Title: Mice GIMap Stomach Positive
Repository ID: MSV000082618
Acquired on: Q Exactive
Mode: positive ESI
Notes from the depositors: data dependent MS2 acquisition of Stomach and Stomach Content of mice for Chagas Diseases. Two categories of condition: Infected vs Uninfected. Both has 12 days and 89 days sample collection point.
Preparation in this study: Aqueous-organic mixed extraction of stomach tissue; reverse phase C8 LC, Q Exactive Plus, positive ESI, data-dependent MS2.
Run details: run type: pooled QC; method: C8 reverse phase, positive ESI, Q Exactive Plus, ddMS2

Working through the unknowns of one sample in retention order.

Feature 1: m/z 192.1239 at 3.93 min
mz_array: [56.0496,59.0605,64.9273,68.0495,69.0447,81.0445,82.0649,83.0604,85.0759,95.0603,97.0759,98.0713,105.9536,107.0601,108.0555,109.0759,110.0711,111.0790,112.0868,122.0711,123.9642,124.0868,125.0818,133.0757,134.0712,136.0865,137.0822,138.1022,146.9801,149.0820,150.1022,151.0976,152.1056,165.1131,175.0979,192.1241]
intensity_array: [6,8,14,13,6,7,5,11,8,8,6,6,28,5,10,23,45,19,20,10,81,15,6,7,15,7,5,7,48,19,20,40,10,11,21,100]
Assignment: Best ion formula, uncertain: C9H14N5+. Estimated probability 0.57.
Peaks:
  192.1241 C9H14N5+ (precursor)
  175.0979 C9H11N4+ loss of NH3
  165.1131 C8H13N4+ loss of HCN
  152.1056 C7H12N4+•
  151.0976 C7H11N4+ loss of C2H3N
  150.1022 C8H12N3+ loss of CH2N2
  149.0820 C7H9N4+ loss of C2H5N
  138.1022 C7H12N3+ loss of C2H2N2
  137.0822 C6H9N4+ loss of C3H5N
  136.0865 C7H10N3+ loss of C2H4N2
  134.0712 C7H8N3+ loss of C2H6N2
  133.0757 C8H9N2+ loss of CH5N3
  125.0818 C5H9N4+ loss of C4H5N
  124.0868 C6H10N3+ loss of C3H4N2
  122.0711 C6H8N3+ loss of C3H6N2
  112.0868 C5H10N3+ loss of C4H4N2
  110.0711 C5H8N3+ loss of C4H6N2
  109.0759 C6H9N2+ loss of C3H5N3
  108.0555 C5H6N3+ loss of C4H8N2
  107.0601 C6H7N2+ loss of C3H7N3
  98.0713 C4H8N3+ loss of C5H6N2
  97.0759 C5H9N2+ loss of C4H5N3
  95.0603 C5H7N2+ loss of C4H7N3
  85.0759 C4H9N2+
  83.0604 C4H7N2+
  82.0649 C5H8N+
  81.0445 C4H5N2+
  69.0447 C3H5N2+
  68.0495 C4H6N+
  59.0605 C2H7N2+
  56.0496 C3H6N+

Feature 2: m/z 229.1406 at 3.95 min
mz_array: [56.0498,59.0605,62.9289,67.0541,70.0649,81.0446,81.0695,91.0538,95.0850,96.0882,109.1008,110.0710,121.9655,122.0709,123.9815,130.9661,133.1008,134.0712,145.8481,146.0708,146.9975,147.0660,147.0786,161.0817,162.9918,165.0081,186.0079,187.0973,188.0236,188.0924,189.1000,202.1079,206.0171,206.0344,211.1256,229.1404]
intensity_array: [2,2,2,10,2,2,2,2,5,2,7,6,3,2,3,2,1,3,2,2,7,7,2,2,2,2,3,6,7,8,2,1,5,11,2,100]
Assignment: Fragments with one fitting formula: 134.0712 C7H8N3+, 122.0709 C6H8N3+, 110.0710 C5H8N3+, 81.0446 C4H5N2+, 70.0649 C4H8N+, 59.0605 C2H7N2+.

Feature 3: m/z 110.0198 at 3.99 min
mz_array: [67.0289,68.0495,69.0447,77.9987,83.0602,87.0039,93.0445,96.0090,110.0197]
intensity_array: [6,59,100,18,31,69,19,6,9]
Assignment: Unknown.

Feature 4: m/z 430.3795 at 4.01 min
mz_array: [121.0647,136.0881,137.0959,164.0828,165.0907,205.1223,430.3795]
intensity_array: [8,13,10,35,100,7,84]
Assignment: Fragments with one fitting formula: 137.0959 C9H13O+, 121.0647 C8H9O+. Candidate ion formulas, none certain: C25H53NO2P+ 0.14. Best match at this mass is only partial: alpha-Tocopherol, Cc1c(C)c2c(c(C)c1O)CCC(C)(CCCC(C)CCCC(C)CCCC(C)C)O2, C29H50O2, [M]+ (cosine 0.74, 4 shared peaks).

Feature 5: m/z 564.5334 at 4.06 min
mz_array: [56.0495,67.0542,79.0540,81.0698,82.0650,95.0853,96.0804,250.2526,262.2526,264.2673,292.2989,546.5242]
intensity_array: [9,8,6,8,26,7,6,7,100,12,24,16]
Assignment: A weak lead: Cer 36:2;O2, C36H69NO3, [M+H]+. Estimated probability 0.51.
Peaks:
  546.5242 C36H68NO2+ loss of H2O
  292.2989 C20H38N+
  264.2673 C18H34N+
  262.2526 C18H32N+
  250.2526 C17H32N+
  96.0804 C6H10N+
  95.0853 C7H11+
  82.0650 C5H8N+
  81.0698 C6H9+
  79.0540 C6H7+
  67.0542 C5H7+
  56.0495 C3H6N+

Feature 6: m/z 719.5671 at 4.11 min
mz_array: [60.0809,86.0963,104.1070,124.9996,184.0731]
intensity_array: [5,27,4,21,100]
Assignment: C39H80N2O7P+; most likely C39H79N2O7P as [M+H]+. No structure assigned. Estimated probability 0.87.
Peaks:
  184.0731 C5H15NO4P+
  124.9996 C2H6O4P+
  104.1070 C5H14NO+
  86.0963 C5H12N+
  60.0809 C3H10N+

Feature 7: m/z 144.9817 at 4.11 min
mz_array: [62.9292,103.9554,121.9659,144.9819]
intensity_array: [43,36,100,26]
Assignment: Likely inorganic or metal-containing ion. Estimated probability 0.80.

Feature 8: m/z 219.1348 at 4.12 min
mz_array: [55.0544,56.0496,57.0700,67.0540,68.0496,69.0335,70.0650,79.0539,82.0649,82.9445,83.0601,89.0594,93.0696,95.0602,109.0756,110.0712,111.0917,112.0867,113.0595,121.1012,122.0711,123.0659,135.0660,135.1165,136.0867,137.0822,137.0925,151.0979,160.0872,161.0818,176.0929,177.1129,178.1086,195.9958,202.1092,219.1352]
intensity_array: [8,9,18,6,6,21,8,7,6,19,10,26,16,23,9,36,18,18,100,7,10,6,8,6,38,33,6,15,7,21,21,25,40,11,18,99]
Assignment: Ion formula C10H15N6+; adduct and structure open. Another ion of the same compound would help confirm this. Estimated probability 0.98.
Peaks:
  219.1352 C10H15N6+ (precursor)
  202.1092 C10H12N5+ loss of NH3
  178.1086 C8H12N5+ loss of C2H3N
  176.0929 C8H10N5+ loss of C2H5N
  161.0818 C8H9N4+ loss of C2H6N2
  160.0872 C9H10N3+ loss of CH5N3
  151.0979 C7H11N4+ loss of C3H4N2
  137.0822 C6H9N4+ loss of C4H6N2
  136.0867 C7H10N3+ loss of C3H5N3
  135.0660 C6H7N4+ loss of C4H8N2
  123.0659 C5H7N4+ loss of C5H8N2
  122.0711 C6H8N3+ loss of C4H7N3
  112.0867 C5H10N3+
  111.0917 C6H11N2+
  110.0712 C5H8N3+
  109.0756 C6H9N2+
  95.0602 C5H7N2+
  83.0601 C4H7N2+
  82.0649 C5H8N+
  79.0539 C6H7+
  70.0650 C4H8N+
  68.0496 C4H6N+
  67.0540 C5H7+
  57.0700 C4H9+
  56.0496 C3H6N+
  55.0544 C4H7+

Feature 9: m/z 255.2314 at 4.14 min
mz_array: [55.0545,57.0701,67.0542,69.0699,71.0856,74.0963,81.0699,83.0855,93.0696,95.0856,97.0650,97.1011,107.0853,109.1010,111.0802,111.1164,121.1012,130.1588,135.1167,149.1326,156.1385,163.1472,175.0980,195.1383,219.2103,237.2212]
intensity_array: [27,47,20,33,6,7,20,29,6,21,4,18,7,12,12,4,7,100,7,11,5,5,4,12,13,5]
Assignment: Ion formula C16H31O2+; adduct and structure open. Class: Fatty Acyls. Estimated probability 1.00.
Peaks:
  237.2212 C16H29O+ loss of H2O
  219.2103 C16H27+ loss of 2 H2O
  135.1167 C10H15+
  121.1012 C9H13+
  111.1164 C8H15+
  111.0802 C7H11O+
  109.1010 C8H13+
  107.0853 C8H11+
  97.1011 C7H13+
  97.0650 C6H9O+
  95.0856 C7H11+
  93.0696 C7H9+
  83.0855 C6H11+
  81.0699 C6H9+
  71.0856 C5H11+
  69.0699 C5H9+
  67.0542 C5H7+
  57.0701 C4H9+
  55.0545 C4H7+

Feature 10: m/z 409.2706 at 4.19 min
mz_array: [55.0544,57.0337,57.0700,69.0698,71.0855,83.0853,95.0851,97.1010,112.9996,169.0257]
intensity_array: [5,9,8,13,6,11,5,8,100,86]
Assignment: C20H42O6P+; most likely C20H41O6P as [M+H]+. No structure assigned. Estimated probability 0.90.
Peaks:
  169.0257 C4H10O5P+
  112.9996 CH6O4P+
  97.1010 C7H13+
  95.0851 C7H11+
  83.0853 C6H11+
  71.0855 C5H11+
  69.0698 C5H9+
  57.0700 C4H9+
  57.0337 C3H5O+
  55.0544 C4H7+
Candidates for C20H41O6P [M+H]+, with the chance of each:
  CCCCCCCCCCCCCCCC1OCC(COP(=O)(O)OC)O1 (in silico) 0.19
  other 0.81

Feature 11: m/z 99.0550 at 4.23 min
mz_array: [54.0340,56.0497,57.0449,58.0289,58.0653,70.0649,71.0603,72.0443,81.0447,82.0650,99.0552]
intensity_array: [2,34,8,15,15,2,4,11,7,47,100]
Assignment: Ion formula C4H7N2O+; adduct and structure open. Estimated probability 1.00.
Peaks:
  99.0552 C4H7N2O+ (precursor)
  81.0447 C4H5N2+ loss of H2O
  72.0443 C3H6NO+ loss of HCN
  71.0603 C3H7N2+ loss of CO
  58.0289 C2H4NO+ loss of C2H3N
  57.0449 C2H5N2+ loss of C2H2O
  56.0497 C3H6N+ loss of HNCO
  54.0340 C3H4N+ loss of CH3NO

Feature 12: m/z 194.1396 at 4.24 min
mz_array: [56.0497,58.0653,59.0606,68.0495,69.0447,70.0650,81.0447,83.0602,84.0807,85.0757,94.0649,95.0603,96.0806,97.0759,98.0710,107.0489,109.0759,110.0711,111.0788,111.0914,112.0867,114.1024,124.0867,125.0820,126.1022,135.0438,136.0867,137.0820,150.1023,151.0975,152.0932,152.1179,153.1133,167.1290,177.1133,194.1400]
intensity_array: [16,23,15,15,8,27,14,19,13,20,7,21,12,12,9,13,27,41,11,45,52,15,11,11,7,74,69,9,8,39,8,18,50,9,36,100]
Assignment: Best ion formula, uncertain: C9H16N5+. Estimated probability 0.83.
Peaks:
  194.1400 C9H16N5+ (precursor)
  167.1290 C8H15N4+ loss of HCN
  153.1133 C7H13N4+ loss of C2H3N
  152.1179 C8H14N3+ loss of CH2N2
  152.0932 C6H10N5+ loss of C3H6
  151.0975 C7H11N4+ loss of C2H5N
  150.1023 C8H12N3+ loss of CH4N2
  137.0820 C6H9N4+ loss of C3H7N
  136.0867 C7H10N3+ loss of C2H6N2
  126.1022 C6H12N3+ loss of C3H4N2
  125.0820 C5H9N4+ loss of C4H7N
  124.0867 C6H10N3+ loss of C3H6N2
  114.1024 C5H12N3+ loss of C4H4N2
  112.0867 C5H10N3+ loss of C4H6N2
  111.0914 C6H11N2+ loss of C3H5N3
  110.0711 C5H8N3+ loss of C4H8N2
  109.0759 C6H9N2+ loss of C3H7N3
  98.0710 C4H8N3+ loss of C5H8N2
  97.0759 C5H9N2+ loss of C4H7N3
  96.0806 C6H10N+ loss of C3H6N4
  95.0603 C5H7N2+ loss of C4H9N3
  94.0649 C6H8N+
  85.0757 C4H9N2+
  84.0807 C5H10N+
  83.0602 C4H7N2+
  81.0447 C4H5N2+
  70.0650 C4H8N+
  69.0447 C3H5N2+
  68.0495 C4H6N+
  59.0606 C2H7N2+
  58.0653 C3H8N+
  56.0497 C3H6N+

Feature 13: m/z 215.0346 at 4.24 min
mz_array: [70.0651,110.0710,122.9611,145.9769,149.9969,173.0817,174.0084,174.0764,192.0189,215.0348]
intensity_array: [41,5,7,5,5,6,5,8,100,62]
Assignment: Likely iron adduct ion: FeC6H13N3O2+. Estimated probability 0.89.

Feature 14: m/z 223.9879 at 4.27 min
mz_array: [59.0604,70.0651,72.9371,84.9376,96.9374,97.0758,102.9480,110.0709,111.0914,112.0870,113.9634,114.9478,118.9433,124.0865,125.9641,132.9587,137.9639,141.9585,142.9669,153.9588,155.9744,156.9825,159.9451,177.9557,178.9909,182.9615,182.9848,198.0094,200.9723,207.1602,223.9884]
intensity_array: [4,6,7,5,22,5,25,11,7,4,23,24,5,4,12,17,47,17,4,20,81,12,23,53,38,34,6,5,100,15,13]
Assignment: Likely inorganic or metal-containing ion. Estimated probability 0.80.

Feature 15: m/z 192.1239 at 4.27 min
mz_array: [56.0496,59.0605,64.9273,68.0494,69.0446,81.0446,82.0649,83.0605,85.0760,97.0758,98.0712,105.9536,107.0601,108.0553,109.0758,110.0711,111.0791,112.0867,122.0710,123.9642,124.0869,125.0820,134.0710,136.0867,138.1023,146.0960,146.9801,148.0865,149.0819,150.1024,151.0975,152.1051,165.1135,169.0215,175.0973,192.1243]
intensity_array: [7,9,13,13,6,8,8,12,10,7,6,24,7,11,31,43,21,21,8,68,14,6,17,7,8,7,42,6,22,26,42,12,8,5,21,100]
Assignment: Best ion formula, uncertain: C9H14N5+. Estimated probability 0.57.
Peaks:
  192.1243 C9H14N5+ (precursor)
  175.0973 C9H11N4+ loss of NH3
  165.1135 C8H13N4+ loss of HCN
  152.1051 C7H12N4+•
  151.0975 C7H11N4+ loss of C2H3N
  150.1024 C8H12N3+ loss of CH2N2
  149.0819 C7H9N4+ loss of C2H5N
  148.0865 C8H10N3+ loss of CH4N2
  138.1023 C7H12N3+ loss of C2H2N2
  136.0867 C7H10N3+ loss of C2H4N2
  134.0710 C7H8N3+ loss of C2H6N2
  125.0820 C5H9N4+ loss of C4H5N
  124.0869 C6H10N3+ loss of C3H4N2
  122.0710 C6H8N3+ loss of C3H6N2
  112.0867 C5H10N3+ loss of C4H4N2
  110.0711 C5H8N3+ loss of C4H6N2
  109.0758 C6H9N2+ loss of C3H5N3
  108.0553 C5H6N3+ loss of C4H8N2
  107.0601 C6H7N2+ loss of C3H7N3
  98.0712 C4H8N3+ loss of C5H6N2
  97.0758 C5H9N2+ loss of C4H5N3
  85.0760 C4H9N2+
  83.0605 C4H7N2+
  82.0649 C5H8N+
  81.0446 C4H5N2+
  69.0446 C3H5N2+
  68.0494 C4H6N+
  59.0605 C2H7N2+
  56.0496 C3H6N+
